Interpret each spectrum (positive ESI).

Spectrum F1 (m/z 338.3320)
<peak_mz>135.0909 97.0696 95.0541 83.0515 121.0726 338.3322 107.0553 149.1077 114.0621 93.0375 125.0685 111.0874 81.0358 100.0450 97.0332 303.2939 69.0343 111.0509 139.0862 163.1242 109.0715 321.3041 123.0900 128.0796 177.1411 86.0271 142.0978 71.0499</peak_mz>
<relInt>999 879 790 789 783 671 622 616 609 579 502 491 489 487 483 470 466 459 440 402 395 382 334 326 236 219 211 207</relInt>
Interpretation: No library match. No confident formula. Losses from the precursor: NH3 to 321.3041, H2O + NH3 to 303.2939. Observed at 6.8 min.

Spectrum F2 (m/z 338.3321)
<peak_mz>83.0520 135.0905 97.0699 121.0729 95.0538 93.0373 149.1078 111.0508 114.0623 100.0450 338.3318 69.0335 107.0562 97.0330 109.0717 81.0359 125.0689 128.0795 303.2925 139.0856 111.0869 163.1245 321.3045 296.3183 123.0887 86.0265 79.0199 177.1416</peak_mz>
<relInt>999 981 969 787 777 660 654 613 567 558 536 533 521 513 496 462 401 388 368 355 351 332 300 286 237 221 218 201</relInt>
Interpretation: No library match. No confident formula. Losses from the precursor: NH3 to 321.3045. Low-mass fragments fit 69.0335 C4H5O+. Observed at 6.8 min.

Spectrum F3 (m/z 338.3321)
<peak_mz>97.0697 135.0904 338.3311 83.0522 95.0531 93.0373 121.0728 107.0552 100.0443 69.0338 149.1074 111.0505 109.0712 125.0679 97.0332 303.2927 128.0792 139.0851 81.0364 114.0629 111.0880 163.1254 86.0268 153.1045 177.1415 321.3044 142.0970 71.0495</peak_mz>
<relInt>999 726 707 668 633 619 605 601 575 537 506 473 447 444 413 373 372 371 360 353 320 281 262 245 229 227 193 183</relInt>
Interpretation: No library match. No confident formula. Losses from the precursor: NH3 to 321.3044. Low-mass fragments fit 71.0495 C4H7O+, 69.0338 C4H5O+. Observed at 6.8 min.

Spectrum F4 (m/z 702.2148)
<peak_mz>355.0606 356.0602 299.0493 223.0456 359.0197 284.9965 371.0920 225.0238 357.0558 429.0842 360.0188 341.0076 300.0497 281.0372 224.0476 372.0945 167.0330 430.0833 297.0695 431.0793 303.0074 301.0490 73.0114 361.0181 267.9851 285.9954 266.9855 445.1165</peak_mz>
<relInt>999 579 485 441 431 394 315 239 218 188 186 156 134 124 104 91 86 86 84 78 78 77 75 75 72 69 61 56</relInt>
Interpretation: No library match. Candidate ion formulas, none certain: C32H36N3O15+ (score 0.19, explains 97%). Observed at 6.9 min.

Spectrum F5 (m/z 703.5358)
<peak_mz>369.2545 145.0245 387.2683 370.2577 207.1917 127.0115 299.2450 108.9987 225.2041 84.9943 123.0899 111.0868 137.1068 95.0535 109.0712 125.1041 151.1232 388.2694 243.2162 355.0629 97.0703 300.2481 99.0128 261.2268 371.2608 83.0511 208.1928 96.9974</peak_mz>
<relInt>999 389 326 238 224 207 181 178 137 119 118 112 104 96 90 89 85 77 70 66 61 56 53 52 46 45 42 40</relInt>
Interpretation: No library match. No confident formula. Low-mass fragments fit 151.1232 C9H15N2+, 137.1068 C8H13N2+. Observed at 7.1 min.

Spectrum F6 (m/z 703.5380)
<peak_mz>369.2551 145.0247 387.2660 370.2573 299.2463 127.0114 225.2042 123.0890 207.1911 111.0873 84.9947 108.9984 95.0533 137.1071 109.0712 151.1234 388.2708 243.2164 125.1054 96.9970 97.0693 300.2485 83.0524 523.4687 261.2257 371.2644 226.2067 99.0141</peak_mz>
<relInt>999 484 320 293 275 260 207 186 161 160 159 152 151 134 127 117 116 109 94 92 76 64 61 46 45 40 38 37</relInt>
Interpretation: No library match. No confident formula. Low-mass fragments fit 151.1234 C9H15N2+, 137.1071 C8H13N2+. Observed at 7.1 min.

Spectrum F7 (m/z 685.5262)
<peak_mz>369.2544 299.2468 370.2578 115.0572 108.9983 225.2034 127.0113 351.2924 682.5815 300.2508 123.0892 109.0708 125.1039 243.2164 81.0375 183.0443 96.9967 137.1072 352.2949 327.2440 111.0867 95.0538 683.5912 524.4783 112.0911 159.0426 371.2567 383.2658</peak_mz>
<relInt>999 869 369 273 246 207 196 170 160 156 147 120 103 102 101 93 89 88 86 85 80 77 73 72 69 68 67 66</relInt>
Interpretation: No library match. No confident formula. Low-mass fragments fit 137.1072 C8H13N2+. Observed at 7.2 min.

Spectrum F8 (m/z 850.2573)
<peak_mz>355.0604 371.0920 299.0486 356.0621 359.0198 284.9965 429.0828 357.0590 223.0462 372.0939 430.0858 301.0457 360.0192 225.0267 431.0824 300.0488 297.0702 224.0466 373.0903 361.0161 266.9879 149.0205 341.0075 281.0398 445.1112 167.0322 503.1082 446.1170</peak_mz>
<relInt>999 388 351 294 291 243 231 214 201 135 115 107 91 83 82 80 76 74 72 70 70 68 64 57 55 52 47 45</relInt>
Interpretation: Best ion formula, uncertain: C42H44NO18+. Another ion of the same compound would help confirm this. Observed at 7.6 min.
Fragment ions: 284.9965 C6H7NO12+•; 360.0192 C12H10NO12+; 371.0920 C23H15O5+; 429.0828 C21H17O10+; 431.0824 C17H19O13+

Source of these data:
Source given for the study: Skin microbe isolates
MS platform: impact HD
Study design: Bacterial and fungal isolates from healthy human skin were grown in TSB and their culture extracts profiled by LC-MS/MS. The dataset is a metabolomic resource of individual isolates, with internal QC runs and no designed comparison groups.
Sample metadata: material: culture extract of skin isolate; extract: SPE HLB, 100% MeOH elution; setting: human skin isolate; medium: TSB
Dataset: Human Skin Microbiome Isolates
Accession: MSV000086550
